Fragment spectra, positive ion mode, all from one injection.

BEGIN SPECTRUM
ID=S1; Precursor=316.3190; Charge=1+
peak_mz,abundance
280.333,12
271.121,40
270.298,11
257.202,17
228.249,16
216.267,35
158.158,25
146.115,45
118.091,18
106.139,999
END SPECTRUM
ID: Ion formula probably C19H42NO2+. A better scan would help confirm this. Much of the strong signal is not assigned to this ion. Retention time: 11.2 min.

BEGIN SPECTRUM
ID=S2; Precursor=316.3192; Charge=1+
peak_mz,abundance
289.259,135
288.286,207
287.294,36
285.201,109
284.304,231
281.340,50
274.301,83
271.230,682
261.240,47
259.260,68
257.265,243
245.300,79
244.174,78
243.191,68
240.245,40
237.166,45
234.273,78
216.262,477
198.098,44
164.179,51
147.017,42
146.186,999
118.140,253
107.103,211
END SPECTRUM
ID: Ion formula probably C19H42NO2+. A better scan would help confirm this. Much of the strong signal is not assigned to this ion. Retention time: 11.2 min.

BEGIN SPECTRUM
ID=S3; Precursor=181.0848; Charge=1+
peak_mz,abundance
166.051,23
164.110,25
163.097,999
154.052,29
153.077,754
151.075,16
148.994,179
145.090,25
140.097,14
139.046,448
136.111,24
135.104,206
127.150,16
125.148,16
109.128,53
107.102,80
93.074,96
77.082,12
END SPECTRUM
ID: Ion formula probably C10H13O3+. A better scan would help confirm this. Much of the strong signal is not assigned to this ion. Retention time: 11.2 min.

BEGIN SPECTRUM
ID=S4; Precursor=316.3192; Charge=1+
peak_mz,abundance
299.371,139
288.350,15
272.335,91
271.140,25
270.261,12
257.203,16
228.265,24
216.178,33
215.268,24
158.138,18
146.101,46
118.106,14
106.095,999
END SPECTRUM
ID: Ion formula probably C19H42NO2+. A better scan would help confirm this. Much of the strong signal is not assigned to this ion. Retention time: 11.2 min.

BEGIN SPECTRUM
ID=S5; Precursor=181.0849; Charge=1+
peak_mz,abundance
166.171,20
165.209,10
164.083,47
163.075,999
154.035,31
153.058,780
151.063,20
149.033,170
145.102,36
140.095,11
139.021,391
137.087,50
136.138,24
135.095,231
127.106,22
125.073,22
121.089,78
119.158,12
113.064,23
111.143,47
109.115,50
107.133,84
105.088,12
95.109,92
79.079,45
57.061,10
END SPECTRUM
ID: Ion formula probably C10H13O3+. A better scan would help confirm this. Much of the strong signal is not assigned to this ion. Retention time: 11.2 min.

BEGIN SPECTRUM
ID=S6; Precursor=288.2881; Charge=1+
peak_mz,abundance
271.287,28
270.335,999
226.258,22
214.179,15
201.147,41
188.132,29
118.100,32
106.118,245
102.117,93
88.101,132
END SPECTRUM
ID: Ion formula probably C17H38NO2+. A better scan would help confirm this. Much of the strong signal is not assigned to this ion. Retention time: 11.2 min.

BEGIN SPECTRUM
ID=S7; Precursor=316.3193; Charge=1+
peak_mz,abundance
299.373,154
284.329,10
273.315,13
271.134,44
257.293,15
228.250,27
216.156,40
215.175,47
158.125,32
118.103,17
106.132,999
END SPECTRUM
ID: Ion formula probably C19H42NO2+. A better scan would help confirm this. Much of the strong signal is not assigned to this ion. Retention time: 11.2 min.

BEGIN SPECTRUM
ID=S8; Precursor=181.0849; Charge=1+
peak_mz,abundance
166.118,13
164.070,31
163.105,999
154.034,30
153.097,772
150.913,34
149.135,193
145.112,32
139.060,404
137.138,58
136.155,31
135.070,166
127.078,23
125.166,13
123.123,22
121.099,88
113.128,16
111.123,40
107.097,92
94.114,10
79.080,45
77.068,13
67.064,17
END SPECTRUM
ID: Ion formula probably C10H13O3+. A better scan would help confirm this. Much of the strong signal is not assigned to this ion. Retention time: 11.2 min.

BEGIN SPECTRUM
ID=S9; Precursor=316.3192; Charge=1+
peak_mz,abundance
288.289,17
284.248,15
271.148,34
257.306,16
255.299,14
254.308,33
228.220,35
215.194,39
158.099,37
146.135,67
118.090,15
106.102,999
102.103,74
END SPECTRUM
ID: Ion formula probably C19H42NO2+. A better scan would help confirm this. Much of the strong signal is not assigned to this ion. Retention time: 11.2 min.

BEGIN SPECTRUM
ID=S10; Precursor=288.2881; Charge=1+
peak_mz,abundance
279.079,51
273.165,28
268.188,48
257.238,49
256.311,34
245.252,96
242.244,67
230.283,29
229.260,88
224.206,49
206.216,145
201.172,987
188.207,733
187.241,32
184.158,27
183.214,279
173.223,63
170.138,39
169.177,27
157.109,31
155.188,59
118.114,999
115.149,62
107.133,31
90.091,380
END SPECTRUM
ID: Ion formula probably C17H38NO2+. A better scan would help confirm this. Much of the strong signal is not assigned to this ion. Retention time: 11.2 min.

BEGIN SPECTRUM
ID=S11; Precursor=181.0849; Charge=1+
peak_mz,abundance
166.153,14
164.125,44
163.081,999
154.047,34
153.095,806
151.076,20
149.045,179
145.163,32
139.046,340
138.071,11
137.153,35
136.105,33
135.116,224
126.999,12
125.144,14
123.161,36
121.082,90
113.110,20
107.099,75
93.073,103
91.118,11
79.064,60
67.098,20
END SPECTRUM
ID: Ion formula probably C10H13O3+. A better scan would help confirm this. Much of the strong signal is not assigned to this ion. Retention time: 11.3 min.

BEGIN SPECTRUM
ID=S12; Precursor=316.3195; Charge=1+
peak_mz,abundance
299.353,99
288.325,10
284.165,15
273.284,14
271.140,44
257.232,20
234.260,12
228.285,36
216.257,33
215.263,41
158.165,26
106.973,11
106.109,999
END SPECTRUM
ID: Ion formula probably C19H42NO2+. A better scan would help confirm this. Much of the strong signal is not assigned to this ion. Retention time: 11.3 min.

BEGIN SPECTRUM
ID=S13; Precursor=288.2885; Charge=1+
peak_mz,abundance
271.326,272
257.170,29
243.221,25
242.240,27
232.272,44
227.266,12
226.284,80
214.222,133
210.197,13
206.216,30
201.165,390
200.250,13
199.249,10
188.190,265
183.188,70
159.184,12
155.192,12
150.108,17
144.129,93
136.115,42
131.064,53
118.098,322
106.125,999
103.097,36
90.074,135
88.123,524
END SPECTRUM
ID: Ion formula probably C17H38NO2+. A better scan would help confirm this. Much of the strong signal is not assigned to this ion. Retention time: 11.3 min.

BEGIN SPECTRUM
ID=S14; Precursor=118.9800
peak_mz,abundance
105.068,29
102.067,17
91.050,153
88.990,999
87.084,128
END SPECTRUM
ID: Reads as inorganic or metal-containing ion. A better scan would help confirm this. Estimated probability 0.78. Retention time: 11.3 min.

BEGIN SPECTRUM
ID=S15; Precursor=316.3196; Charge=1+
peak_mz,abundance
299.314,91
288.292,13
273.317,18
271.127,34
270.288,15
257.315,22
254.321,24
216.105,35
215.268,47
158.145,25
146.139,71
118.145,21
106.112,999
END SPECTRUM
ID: Ion formula probably C19H42NO2+. A better scan would help confirm this. Much of the strong signal is not assigned to this ion. Retention time: 11.3 min.

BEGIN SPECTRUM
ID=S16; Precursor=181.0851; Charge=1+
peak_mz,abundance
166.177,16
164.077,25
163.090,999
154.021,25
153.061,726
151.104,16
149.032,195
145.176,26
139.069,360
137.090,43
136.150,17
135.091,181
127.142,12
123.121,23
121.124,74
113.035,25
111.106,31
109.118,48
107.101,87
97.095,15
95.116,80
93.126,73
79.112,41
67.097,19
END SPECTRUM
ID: Ion formula probably C10H13O3+. A better scan would help confirm this. Much of the strong signal is not assigned to this ion. Retention time: 11.3 min.

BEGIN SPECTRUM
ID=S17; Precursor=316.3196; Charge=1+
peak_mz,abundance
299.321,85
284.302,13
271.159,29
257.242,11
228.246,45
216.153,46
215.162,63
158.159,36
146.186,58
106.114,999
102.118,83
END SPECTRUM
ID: Ion formula probably C19H42NO2+. A better scan would help confirm this. Much of the strong signal is not assigned to this ion. Retention time: 11.3 min.

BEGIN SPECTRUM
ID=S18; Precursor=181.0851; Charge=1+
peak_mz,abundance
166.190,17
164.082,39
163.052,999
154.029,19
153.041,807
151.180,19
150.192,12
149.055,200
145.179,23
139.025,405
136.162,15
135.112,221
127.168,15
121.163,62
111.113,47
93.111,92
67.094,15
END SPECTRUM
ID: Ion formula probably C10H13O3+. A better scan would help confirm this. Much of the strong signal is not assigned to this ion. Retention time: 11.3 min.

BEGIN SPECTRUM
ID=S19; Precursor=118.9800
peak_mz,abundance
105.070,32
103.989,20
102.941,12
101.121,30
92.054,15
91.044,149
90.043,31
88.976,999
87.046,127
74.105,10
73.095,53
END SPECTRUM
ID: Reads as inorganic or metal-containing ion. A better scan would help confirm this. Estimated probability 0.78. Retention time: 11.3 min.

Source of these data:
Organism or sample type: Homo sapiens
Instrument: LTQ Orbitrap Velos (Thermo Scientific)
Material: maternal plasma
Title: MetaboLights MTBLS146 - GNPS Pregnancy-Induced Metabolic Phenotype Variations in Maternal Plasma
Keywords: Homo sapiens
MassIVE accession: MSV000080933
